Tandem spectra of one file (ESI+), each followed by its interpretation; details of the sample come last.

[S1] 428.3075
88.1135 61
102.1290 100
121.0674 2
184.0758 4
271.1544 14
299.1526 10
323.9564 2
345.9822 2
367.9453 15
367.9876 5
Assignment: By mass alone: 102.1290 C6H16N+, 88.1135 C5H14N+. RT = 16.8 min

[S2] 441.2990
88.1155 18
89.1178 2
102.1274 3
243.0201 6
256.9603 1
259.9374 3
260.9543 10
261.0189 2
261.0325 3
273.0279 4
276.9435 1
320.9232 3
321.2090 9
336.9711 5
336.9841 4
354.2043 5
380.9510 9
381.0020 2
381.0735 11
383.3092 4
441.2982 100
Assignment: Ion formula probably C26H42NaO4+. Another ion of the same compound would help confirm this. RT = 17.5 min

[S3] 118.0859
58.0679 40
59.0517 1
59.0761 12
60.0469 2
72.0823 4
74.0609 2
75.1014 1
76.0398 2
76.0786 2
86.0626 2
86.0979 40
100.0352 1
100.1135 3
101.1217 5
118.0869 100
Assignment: The ion is C5H12NO2+. RT = 17.9 min

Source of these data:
Run type: pooled QC
Dataset: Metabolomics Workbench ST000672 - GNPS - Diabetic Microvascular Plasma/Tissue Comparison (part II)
